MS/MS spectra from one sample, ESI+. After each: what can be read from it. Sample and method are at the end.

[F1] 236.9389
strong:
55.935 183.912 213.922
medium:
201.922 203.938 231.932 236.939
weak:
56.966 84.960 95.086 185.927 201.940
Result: Likely inorganic or metal-containing ion. Estimated probability 0.80. Retention time: 226 s.

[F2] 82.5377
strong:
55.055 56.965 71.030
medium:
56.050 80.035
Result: No confident match or formula. Retention time: 227 s.

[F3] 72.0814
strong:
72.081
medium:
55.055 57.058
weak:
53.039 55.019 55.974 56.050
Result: Best ion formula, uncertain: C4H10N+. Estimated probability 0.87. Retention time: 236 s.

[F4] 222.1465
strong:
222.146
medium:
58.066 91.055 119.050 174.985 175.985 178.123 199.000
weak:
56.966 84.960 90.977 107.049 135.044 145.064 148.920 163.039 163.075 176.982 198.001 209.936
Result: Main product ions: 91.055 C7H7+, 58.066 C3H8N+. Best ion formula, uncertain: C11H21NNaO2+. Retention time: 242 s.

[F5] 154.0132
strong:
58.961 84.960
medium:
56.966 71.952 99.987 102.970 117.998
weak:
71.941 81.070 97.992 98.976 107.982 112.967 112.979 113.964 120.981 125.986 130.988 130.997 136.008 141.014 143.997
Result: Likely inorganic or metal-containing ion. Estimated probability 0.80. Retention time: 245 s.

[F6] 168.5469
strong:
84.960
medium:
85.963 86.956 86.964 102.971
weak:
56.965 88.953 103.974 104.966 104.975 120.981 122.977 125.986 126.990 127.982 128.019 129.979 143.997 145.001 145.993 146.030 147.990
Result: Likely inorganic or metal-containing ion. Estimated probability 0.80. Retention time: 256 s.

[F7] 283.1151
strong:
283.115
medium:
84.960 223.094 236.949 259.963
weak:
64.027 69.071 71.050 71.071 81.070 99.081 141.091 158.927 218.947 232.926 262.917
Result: Fragments: 223.094 C10H16NaO4+, 99.081 C6H11O+, 81.070 C6H9+. C12H20NaO6+; most likely C12H20O6 as [M+Na]+. No structure assigned. Retention time: 263 s.

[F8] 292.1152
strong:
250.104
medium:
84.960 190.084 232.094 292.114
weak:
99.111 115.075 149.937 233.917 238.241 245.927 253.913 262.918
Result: Neutral losses: C2H2O to 250.104, C2H4O2 to 232.094. Retention time: 270 s.

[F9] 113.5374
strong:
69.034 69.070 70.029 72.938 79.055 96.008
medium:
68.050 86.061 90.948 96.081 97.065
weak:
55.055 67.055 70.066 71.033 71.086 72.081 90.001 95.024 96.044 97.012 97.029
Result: No confident match or formula. Retention time: 273 s.

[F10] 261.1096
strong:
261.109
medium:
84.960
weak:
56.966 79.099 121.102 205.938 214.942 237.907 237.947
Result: Likely inorganic or metal-containing ion. Estimated probability 0.80. Retention time: 274 s.

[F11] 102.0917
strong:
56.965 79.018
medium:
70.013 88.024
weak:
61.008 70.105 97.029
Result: Best ion formula, uncertain: C5H12NO+. May be an in-source fragment. Some main peaks are unassigned, so the spectrum may be mixed. Retention time: 291 s.

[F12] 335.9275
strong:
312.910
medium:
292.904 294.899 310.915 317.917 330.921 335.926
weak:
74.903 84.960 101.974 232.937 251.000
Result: Likely inorganic or metal-containing ion. Estimated probability 0.80. Retention time: 291 s.

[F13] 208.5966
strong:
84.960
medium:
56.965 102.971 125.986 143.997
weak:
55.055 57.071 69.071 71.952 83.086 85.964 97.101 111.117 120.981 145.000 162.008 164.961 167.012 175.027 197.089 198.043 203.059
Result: No confident match or formula. Retention time: 297 s.

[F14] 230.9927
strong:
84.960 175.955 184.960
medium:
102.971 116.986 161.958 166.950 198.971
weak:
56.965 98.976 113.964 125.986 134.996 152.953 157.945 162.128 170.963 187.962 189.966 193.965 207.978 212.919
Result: Likely inorganic or metal-containing ion. Estimated probability 0.80. Retention time: 300 s.

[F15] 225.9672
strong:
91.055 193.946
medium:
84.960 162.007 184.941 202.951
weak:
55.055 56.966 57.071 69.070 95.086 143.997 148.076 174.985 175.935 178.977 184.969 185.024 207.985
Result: Likely inorganic or metal-containing ion. Estimated probability 0.80. Retention time: 313 s.

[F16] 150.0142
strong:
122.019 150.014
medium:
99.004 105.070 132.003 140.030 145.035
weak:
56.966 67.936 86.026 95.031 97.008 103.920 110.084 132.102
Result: Neutral losses: H2O to 132.003, CO to 122.019. Retention time: 316 s.

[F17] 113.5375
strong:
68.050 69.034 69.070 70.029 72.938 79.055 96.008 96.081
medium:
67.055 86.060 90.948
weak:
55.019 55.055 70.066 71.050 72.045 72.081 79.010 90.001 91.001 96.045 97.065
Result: No confident match or formula. Retention time: 316 s.

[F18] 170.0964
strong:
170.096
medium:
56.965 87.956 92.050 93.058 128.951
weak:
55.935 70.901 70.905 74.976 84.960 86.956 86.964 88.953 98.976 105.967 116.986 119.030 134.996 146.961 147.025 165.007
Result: Best ion formula, uncertain: C12H12N+. The call may need more than this one scan. Retention time: 328 s.

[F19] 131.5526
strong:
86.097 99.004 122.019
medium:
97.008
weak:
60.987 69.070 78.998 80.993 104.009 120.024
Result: Unknown. Retention time: 350 s.

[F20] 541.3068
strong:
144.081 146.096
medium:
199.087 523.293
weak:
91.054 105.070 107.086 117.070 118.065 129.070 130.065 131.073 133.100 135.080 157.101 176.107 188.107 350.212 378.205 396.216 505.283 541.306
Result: Assigned ions: 199.087 C12H11N2O+, 146.096 C10H12N+, 144.081 C10H10N+, 130.065 C9H8N+, 118.065 C8H8N+, 107.086 C8H11+. C34H41N2O4+; most likely C34H40N2O4 as [M+H]+. No structure assigned. Estimated probability 0.81. Retention time: 356 s.

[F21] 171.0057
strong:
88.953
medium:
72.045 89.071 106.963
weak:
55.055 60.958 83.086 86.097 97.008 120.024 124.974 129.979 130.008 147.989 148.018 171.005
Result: Best ion formula, uncertain: C8H4NaO3+. This ion alone may not settle the call. Some main peaks are unassigned, so the spectrum may be mixed. Retention time: 360 s.

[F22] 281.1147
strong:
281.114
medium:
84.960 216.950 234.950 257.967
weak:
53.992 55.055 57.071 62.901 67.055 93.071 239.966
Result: The ion is C16H18NaO3+. This ion alone may not settle the call. Retention time: 366 s.

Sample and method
Mass spectrometer: Q Exactive Plus
This injection: extract: methanol/dichloromethane/ethyl acetate/acetonitrile 1:1:1:1; state: WI; method: C18 reverse phase, positive mode, Q Exactive Plus; material: backyard soil; setting: city: La Crosse
Title: Universtiy of Oklahoma USA soils 2019
MassIVE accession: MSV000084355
